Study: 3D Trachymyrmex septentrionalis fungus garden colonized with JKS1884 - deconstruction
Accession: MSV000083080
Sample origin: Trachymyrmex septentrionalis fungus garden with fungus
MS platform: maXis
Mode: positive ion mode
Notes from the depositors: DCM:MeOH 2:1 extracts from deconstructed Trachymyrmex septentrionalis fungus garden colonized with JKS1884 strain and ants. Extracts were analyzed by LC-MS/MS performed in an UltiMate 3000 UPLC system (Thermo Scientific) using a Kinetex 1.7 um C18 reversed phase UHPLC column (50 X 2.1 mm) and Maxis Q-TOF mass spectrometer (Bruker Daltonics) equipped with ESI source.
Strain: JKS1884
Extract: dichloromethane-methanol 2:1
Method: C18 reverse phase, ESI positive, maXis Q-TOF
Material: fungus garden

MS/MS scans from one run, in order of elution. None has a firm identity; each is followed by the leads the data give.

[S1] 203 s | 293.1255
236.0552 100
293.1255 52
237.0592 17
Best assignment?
[M+Na]+ of C16H18N2O2, probably Quinolactacin A, CCC(C)C1N=C(O)c2c1n(C)c1ccccc1c2=O.
Peaks: 293.1255 = C16H18N2NaO2+ precursor; 236.0552 = C12H9N2NaO2+•
Structure candidates for C16H18N2O2 [M+Na]+, most likely first: Quinolactacin A, CCC(C)C1N=C(O)c2c1n(C)c1ccccc1c2=O: 74%; Quinolactacin E, CC(C)CC1NC(=O)c2c1n(C)c1ccccc1c2=O: 4%; none of these: 22%

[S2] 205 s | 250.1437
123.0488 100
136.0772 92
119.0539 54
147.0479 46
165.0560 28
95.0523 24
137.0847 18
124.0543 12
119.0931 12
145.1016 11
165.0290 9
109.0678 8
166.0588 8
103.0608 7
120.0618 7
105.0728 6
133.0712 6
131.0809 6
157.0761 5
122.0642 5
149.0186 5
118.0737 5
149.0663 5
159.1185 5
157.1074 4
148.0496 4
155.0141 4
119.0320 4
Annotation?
The ion is C14H20NO3+. Some main peaks are unassigned, so the spectrum may be mixed.

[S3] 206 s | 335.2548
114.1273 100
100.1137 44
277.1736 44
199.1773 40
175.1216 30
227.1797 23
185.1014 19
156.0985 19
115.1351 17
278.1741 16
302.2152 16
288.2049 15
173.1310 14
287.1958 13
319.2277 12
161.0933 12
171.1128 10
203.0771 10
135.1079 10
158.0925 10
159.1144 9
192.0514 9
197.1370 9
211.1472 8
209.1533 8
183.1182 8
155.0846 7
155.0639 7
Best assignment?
By mass alone: 114.1273 C7H16N+. Formula: undetermined. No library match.

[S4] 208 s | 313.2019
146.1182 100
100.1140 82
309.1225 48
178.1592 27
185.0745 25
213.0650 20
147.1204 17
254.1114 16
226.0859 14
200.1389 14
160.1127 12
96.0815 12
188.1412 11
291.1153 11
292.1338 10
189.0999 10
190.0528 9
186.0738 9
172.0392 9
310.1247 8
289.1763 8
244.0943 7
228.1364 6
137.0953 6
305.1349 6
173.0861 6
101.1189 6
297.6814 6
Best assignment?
By mass alone: 160.1127 C11H14N+, 146.1182 C7H16NO2+, 96.0815 C6H10N+. Formula: undetermined. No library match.

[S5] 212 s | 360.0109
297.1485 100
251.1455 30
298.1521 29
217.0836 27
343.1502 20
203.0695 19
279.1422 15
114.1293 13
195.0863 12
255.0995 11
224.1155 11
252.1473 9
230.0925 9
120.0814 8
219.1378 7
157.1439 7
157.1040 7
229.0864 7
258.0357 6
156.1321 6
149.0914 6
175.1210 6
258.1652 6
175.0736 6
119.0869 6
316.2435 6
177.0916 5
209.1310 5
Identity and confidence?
By mass alone: 149.0914 C5H13N2O3+, 120.0814 C8H10N+. Formula: undetermined. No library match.

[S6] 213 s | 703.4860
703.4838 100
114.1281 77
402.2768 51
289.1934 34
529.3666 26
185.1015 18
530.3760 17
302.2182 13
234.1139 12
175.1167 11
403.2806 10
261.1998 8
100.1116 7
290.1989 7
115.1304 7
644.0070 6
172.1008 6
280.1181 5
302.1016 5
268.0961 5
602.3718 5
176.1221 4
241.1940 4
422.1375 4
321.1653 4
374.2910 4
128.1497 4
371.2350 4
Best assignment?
By mass alone: 114.1281 C7H16N+, 100.1116 C6H14N+. Formula: undetermined. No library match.

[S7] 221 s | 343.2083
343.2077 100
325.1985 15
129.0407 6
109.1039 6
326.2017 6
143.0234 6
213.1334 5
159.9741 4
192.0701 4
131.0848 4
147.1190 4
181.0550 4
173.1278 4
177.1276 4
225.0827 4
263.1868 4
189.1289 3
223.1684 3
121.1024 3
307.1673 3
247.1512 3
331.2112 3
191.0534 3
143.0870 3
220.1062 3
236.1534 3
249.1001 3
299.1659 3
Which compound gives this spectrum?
Losses from the precursor: H2O to 325.1985. Formula: undetermined. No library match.

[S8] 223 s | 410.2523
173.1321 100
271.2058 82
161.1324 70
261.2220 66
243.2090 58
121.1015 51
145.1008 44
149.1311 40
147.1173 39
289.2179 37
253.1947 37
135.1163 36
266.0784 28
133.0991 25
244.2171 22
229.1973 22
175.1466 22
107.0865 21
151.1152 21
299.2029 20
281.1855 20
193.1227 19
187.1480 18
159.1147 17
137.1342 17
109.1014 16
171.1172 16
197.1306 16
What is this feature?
Ion formula probably C22H36NO6+.
Peaks: 289.2179 = C19H29O2+; 271.2058 = C19H27O+; 266.0784 = C13H14O6+•; 261.2220 = C18H29O+; 253.1947 = C19H25+; 193.1227 = C12H17O2+; 187.1480 = C14H19+; 173.1321 = C13H17+; 171.1172 = C13H15+; 161.1324 = C12H17+; 147.1173 = C11H15+; 145.1008 = C11H13+; 135.1163 = C10H15+; 121.1015 = C9H13+; 109.1014 = C8H13+; 107.0865 = C8H11+

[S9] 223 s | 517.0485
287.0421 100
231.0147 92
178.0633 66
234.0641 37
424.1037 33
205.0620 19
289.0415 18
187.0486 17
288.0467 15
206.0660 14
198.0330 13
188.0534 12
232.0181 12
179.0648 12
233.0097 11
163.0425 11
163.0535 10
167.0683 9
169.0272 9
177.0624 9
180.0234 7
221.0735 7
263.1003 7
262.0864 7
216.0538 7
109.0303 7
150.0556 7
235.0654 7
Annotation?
Likely formula C20H21ClN2O8S2 ([M+H]+, ion C20H22ClN2O8S2+). Class: Phenols.
Peaks: 424.1037 = C19H21ClN2O7+•; 262.0864 = C17H12NO2+; 234.0641 = C11H10N2O4+•; 216.0538 = C5H14NO6S+; 198.0330 = C9H9ClNO2+; 188.0534 = C11H10NS+; 187.0486 = C4H12ClN2O4+; 178.0633 = C7H13ClNO2+; 167.0683 = C5H15N2S2+; 163.0535 = C5H11N2O2S+; 163.0425 = C6H11O3S+; 150.0556 = C8H8NO2+
Structure candidates for C20H21ClN2O8S2 [M+H]+, most likely first: COc1ccc(C2SSC34CC5(O)C(Cl)C=CC(O)C5ON3C(=O)C2NC4=O)c(O)c1OC: 41%; COc1cc(C2SSC34CC5(O)C(Cl)C=CC(O)C5ON3C(=O)C2NC4=O)cc(O)c1OC: 7%; COc1cc(OC)c(O)c(C2SSC34CC5(O)C(Cl)C=CC(O)C5ON3C(=O)C2NC4=O)c1: 6%; none of these: 46%

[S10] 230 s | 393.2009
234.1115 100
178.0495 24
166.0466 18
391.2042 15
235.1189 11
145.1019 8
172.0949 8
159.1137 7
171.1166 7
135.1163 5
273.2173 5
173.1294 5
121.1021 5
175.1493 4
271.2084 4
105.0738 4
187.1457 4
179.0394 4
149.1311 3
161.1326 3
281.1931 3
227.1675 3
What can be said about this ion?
Likely formula C20H28N2O6 ([M+H]+, ion C20H29N2O6+).
Peaks: 235.1189 = C10H19O6+; 234.1115 = C13H16NO3+; 178.0495 = C9H8NO3+; 175.1493 = C13H19+; 173.1294 = C8H17N2O2+; 171.1166 = C13H15+; 159.1137 = C7H15N2O2+; 145.1019 = C11H13+; 135.1163 = C10H15+; 121.1021 = C9H13+

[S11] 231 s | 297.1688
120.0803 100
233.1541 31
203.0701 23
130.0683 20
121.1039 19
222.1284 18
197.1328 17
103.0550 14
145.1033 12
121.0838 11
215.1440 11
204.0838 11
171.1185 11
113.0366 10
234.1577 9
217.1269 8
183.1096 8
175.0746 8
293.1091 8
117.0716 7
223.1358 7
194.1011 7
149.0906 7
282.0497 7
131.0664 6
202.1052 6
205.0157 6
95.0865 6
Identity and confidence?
Losses from the precursor: CH2O2 + H2O to 233.1541. By mass alone: 120.0803 C8H10N+, 103.0550 C8H7+, 95.0865 C7H11+. Possible markers: 120.0803 (phenylalanine immonium). Formula: undetermined. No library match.

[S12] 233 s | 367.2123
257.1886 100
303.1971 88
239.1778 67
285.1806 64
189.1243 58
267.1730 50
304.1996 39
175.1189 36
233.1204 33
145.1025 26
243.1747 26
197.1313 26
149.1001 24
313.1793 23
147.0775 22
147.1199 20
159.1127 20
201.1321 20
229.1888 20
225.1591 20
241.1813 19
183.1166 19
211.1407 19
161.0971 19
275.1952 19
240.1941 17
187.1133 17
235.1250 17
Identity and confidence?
Losses from the precursor: CH2O2 + H2O to 303.1971. Formula: undetermined. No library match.

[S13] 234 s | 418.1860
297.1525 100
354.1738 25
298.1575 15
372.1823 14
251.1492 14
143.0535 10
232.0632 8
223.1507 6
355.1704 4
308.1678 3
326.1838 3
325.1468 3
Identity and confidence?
Ion formula probably C22H28NO7+. A better scan would help confirm this. Some main peaks are unassigned, so the spectrum may be mixed.

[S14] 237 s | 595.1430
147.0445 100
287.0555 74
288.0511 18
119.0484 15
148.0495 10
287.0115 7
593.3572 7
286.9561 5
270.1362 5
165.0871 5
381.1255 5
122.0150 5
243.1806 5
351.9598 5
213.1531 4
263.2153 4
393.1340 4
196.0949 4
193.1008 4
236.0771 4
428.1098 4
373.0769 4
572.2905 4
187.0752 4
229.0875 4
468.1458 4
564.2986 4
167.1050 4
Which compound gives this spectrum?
Likely formula C30H26O13 ([M+H]+, ion C30H27O13+). Class: Flavonoids.
Peaks: 393.1340 = C23H21O6+; 373.0769 = C15H17O11+; 287.0555 = C15H11O6+; 229.0875 = C14H13O3+; 193.1008 = C15H13+; 187.0752 = C12H11O2+; 147.0445 = C9H7O2+; 119.0484 = C8H7O+

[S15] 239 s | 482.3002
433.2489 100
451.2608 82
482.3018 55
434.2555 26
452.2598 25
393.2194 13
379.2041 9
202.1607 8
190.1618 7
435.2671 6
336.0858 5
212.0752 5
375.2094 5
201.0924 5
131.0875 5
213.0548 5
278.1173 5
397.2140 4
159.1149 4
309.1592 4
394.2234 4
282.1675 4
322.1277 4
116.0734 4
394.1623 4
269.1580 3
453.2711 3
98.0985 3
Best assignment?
Ion formula probably C28H40N3O4+.
Peaks: 482.3018 = C28H40N3O4+ precursor; 451.2608 = C27H35N2O4+; 435.2671 = C27H35N2O3+; 434.2555 = C27H34N2O3+•; 433.2489 = C27H33N2O3+; 397.2140 = C23H29N2O4+; 393.2194 = C24H29N2O3+; 379.2041 = C23H27N2O3+; 309.1592 = C19H21N2O2+; 278.1173 = C18H16NO2+; 213.0548 = C13H9O3+; 201.0924 = C13H13O2+
Structure candidates for C28H39N3O4 [M+H]+, most likely first: Citrinadin B, CNC12CN3C(C)CCCC3CC1(O)C(C)(C)C1(C2)C(=O)Nc2c(C(=O)C3OC3(C)C)cccc21: 34%; none of these: 66%

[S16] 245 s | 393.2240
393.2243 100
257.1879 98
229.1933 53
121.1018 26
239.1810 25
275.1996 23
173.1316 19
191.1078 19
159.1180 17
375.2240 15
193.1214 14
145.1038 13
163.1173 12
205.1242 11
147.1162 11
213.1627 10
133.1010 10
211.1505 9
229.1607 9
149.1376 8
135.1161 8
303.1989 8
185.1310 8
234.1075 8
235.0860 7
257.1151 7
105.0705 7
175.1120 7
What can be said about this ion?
Likely formula C20H34O6 ([M+Na]+, ion C20H34NaO6+).
Peaks: 393.2243 = C20H34NaO6+ precursor; 257.1879 = C16H26NaO+; 239.1810 = C18H23+; 191.1078 = C12H15O2+; 175.1120 = C12H15O+; 159.1180 = C12H15+; 147.1162 = C11H15+; 135.1161 = C10H15+; 133.1010 = C10H13+; 121.1018 = C9H13+; 105.0705 = C8H9+
Structure candidates for C20H34O6 [M+Na]+, most likely first: grayanotoxin III, CC1(O)CC23CC(O)C4(O)C(CC(O)C4(C)C)C(C)(O)C2CCC1C3O: 17%; CC1(O)CC23CC1CCC2C(C)(O)C1CC(O)C(C)(C)C1(O)C(O)C3O: 4%; CC1(O)C2CCC3(O)CC2(CC(O)C2(O)C1CC(O)C2(C)C)CC3(C)O: 4%; CC1CCC2C(C)(CO)C(O)CCC2(C)C12CCC(CO)(CC(=O)O)O2: 3%; none of these: 72%

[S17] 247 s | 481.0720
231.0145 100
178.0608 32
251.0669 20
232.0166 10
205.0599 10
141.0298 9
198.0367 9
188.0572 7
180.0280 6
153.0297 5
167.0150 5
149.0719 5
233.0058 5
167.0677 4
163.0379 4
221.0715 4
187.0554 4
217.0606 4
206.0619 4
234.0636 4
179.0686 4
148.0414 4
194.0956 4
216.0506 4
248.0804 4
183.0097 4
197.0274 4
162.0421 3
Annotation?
Ion formula probably C20H21N2O8S2+.
Peaks: 221.0715 = C14H9N2O+; 198.0367 = C12H8NS+; 188.0572 = C8H14NS2+; 153.0297 = C6H5N2O3+; 149.0719 = C8H9N2O+; 141.0298 = C5H5N2O3+

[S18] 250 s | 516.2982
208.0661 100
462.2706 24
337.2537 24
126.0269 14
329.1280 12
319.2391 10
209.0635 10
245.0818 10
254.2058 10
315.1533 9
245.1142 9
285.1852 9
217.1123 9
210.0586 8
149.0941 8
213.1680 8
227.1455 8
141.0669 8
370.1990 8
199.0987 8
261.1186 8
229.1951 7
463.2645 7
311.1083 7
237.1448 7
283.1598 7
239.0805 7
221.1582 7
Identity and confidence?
The ion is C26H46NO7S+. Some main peaks are unassigned, so the spectrum may be mixed.

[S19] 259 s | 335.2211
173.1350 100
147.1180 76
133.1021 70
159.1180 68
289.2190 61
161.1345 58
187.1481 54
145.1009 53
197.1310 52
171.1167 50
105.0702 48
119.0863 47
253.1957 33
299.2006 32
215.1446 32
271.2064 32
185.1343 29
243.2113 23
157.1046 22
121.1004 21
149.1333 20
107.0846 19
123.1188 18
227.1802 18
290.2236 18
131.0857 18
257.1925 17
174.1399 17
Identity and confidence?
Likely formula C20H30O4 ([M+H]+, ion C20H31O4+).
Peaks: 299.2006 = C20H27O2+; 271.2064 = C19H27O+; 253.1957 = C19H25+; 243.2113 = C18H27+; 227.1802 = C17H23+; 215.1446 = C15H19O+; 187.1481 = C14H19+; 171.1167 = C13H15+; 159.1180 = C12H15+; 149.1333 = C11H17+; 147.1180 = C11H15+; 145.1009 = C11H13+; 133.1021 = C10H13+; 131.0857 = C10H11+; 121.1004 = C9H13+; 119.0863 = C9H11+; 105.0702 = C8H9+
Structure candidates for C20H30O4 [M+H]+, most likely first: C=CC1(C)CC(O)C2(CCC3C(C)(C(=O)O)CCCC3(C)C2=O)C1: 20%; Agathic acid, C=C1CCC2C(C)(C(=O)O)CCCC2(C)C1CCC(C)=CC(=O)O: 11%; none of these: 69%
